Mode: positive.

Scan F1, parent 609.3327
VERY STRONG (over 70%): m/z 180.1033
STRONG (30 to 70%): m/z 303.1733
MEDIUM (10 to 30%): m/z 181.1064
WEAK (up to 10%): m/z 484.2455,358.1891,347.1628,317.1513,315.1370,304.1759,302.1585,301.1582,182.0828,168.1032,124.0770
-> C33H45N4O7+; most likely C33H44N4O7 as [M+H]+. No structure assigned. Retention time: 349 s.

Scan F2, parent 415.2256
VERY STRONG (over 70%): m/z 168.1024 [C9H14NO2+]
STRONG (30 to 70%): m/z 292.1197 [C15H18NO5+],290.1401 [C16H20NO4+],180.1034,150.0924,123.0451 [C7H7O2+],108.0809 [C7H10N+]
MEDIUM (10 to 30%): m/z 369.1466,293.1881 [C21H25O+],291.1446,283.1584,251.1112,243.1291,232.0964 [C13H14NO3+],230.1201,196.0724,174.0957,169.1039,166.0883,163.0785,147.0768 [C5H11N2O3+],137.0706 [C7H9N2O+]
-> Best ion formula, uncertain: C23H31N2O5+. A better scan would help confirm this. Retention time: 351 s.

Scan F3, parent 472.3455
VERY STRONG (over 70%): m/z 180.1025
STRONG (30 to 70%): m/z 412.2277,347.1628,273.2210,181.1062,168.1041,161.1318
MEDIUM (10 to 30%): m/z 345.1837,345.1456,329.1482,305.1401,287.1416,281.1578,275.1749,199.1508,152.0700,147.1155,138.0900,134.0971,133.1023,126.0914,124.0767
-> Best ion formula, uncertain: C29H46NO4+. A better scan would help confirm this. Much of the strong signal is not assigned to this ion. Retention time: 352 s.

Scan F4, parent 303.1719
VERY STRONG (over 70%): m/z 180.1020 [C10H14NO2+]
STRONG (30 to 70%): m/z 164.0704 [C9H10NO2+],136.0756 [C8H10NO+]
MEDIUM (10 to 30%): m/z 245.1656 [C15H21N2O+ (loss of C2H2O2)],182.1177 [C10H16NO2+],179.0987,165.0740,138.0941,134.0983,125.0849,121.0903,120.0814 [C8H10N+],110.0621
WEAK (up to 10%): m/z 274.1359,272.0955,227.1802,181.1069,162.0914 [C10H12NO+],126.0916 [C7H12NO+],124.0761 [C7H10NO+],122.0966 [C8H12N+],107.0851 [C8H11+]
-> Best ion formula, uncertain: C17H23N2O3+. A better scan would help confirm this. Retention time: 353 s.

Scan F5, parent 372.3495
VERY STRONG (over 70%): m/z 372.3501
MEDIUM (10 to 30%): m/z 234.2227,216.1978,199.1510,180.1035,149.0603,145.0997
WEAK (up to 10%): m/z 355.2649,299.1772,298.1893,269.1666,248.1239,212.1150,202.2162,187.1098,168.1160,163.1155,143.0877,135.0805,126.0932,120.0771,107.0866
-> Fragments with one fitting formula: 107.0866 C8H11+. Retention time: 354 s.

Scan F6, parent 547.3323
VERY STRONG (over 70%): m/z 299.1775 [C23H23+]
MEDIUM (10 to 30%): m/z 547.3340,423.2527 [C27H35O4+],422.2471 [C30H32NO+],300.1818
WEAK (up to 10%): m/z 424.2626 [C30H34NO+],301.1846,298.1696,297.1588,272.1523,180.1036,168.1039
-> Best ion formula, uncertain: C32H43N4O4+. A better scan would help confirm this. Retention time: 357 s.

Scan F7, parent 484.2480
VERY STRONG (over 70%): m/z 359.1614,180.1030
STRONG (30 to 70%): m/z 360.1465,359.1963 [C20H27N2O4+],168.1028 [C9H14NO2+],137.0646,121.1020 [C9H13+],108.0824
MEDIUM (10 to 30%): m/z 361.1617 [C20H25O6+],345.1860 [C24H25O2+],331.1651 [C18H23N2O4+],271.1429 [C16H19N2O2+],222.1145,211.1446 [C11H19N2O2+],197.1293 [C10H17N2O2+],166.0869 [C9H12NO2+],150.0912 [C9H12NO+],148.0781,119.0852 [C9H11+],112.0768,110.0731,107.0847 [C8H11+]
-> C26H34N3O6+; most likely C26H33N3O6 as [M+H]+. No structure assigned. Likely class: Tetrapyrroles and derivatives. A better scan would help confirm this. Retention time: 358 s.

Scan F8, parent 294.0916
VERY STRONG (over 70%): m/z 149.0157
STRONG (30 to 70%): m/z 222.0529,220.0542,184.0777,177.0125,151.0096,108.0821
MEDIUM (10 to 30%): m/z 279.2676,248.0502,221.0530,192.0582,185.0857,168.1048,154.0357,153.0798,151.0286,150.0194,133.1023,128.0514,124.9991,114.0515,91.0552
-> Best ion formula, uncertain: C15H14F2NO3+. A better scan would help confirm this. Much of the strong signal is not assigned to this ion. Retention time: 358 s.

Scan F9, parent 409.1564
VERY STRONG (over 70%): m/z 238.0642 [C12H13ClNO2+],220.0536 [C12H11ClNO+],208.0617,206.0382
STRONG (30 to 70%): m/z 377.1301,334.0854,294.0923,260.0496,248.0482 [C13H11ClNO2+],170.0612,165.0113
MEDIUM (10 to 30%): m/z 336.0834,303.0928,296.0894,288.0444,240.0617 [C8H15ClNO5+],232.0536 [C13H11ClNO+],222.0513 [C8H13ClNO4+],208.0364 [C7H11ClNO4+],178.0430,176.0354,142.0669
-> amlodipine, CCOC(=O)C1=C(COCCN)NC(C)=C(C(=O)OC)C1c1ccccc1Cl; C20H25ClN2O5, [M+H]+. No standard was run. Retention time: 359 s.
Candidates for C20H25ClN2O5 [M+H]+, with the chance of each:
amlodipine, CCOC(=O)C1=C(COCCN)NC(C)=C(C(=O)OC)C1c1ccccc1Cl (0.97)
not listed (0.03)

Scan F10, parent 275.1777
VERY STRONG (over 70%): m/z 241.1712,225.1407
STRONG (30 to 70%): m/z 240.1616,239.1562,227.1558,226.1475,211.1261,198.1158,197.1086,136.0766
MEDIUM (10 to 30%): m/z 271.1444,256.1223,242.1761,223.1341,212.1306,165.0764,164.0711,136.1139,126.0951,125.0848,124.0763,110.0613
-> Likely calcium adduct ion: CaC13H28N2Na+. Retention time: 362 s.

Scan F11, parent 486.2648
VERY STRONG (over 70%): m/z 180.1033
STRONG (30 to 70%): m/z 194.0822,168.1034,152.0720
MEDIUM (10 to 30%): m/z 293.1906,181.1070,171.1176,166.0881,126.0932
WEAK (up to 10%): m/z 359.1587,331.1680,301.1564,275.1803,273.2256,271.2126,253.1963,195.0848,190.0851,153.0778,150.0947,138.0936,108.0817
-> Fragments with one fitting formula: 108.0817 C7H10N+. Retention time: 362 s.

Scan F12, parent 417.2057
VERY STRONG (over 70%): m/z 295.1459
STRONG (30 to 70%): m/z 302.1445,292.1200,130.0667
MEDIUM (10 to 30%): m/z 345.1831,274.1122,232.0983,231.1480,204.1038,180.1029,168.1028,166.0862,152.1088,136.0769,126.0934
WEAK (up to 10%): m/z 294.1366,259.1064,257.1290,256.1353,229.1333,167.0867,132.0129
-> Fragments with one fitting formula: 168.1028 C9H14NO2+. Retention time: 373 s.

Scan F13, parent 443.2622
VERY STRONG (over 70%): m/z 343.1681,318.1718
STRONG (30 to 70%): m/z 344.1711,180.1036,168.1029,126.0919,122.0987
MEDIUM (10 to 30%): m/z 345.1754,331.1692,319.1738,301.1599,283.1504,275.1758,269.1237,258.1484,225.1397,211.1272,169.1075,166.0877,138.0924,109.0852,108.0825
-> Fragments with one fitting formula: 168.1029 C9H14NO2+, 126.0919 C7H12NO+. Retention time: 381 s.

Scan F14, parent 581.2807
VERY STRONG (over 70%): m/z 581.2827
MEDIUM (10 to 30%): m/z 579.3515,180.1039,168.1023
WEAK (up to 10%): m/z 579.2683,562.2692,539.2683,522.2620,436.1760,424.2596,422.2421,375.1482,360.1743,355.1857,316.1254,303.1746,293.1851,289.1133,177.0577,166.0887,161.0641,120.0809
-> Precursor loses C2H2O to 539.2683. Fragments with one fitting formula: 120.0809 C8H10N+. Retention time: 384 s.

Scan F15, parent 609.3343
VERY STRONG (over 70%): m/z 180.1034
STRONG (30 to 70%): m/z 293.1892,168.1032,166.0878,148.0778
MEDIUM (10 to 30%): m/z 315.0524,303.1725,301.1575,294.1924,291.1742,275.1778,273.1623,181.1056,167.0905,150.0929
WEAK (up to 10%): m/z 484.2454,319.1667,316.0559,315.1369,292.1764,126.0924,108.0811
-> C33H45N4O7+; most likely C33H44N4O7 as [M+H]+. No structure assigned. Retention time: 384 s.

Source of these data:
The study covers: Homo sapiens, Rattus norvegicus
Acquired on: maXis
Preparation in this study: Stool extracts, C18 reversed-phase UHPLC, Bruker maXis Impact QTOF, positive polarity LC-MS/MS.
Material: stool
Method: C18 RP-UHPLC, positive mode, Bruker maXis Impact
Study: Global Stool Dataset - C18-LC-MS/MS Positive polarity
Tags: Stool
MassIVE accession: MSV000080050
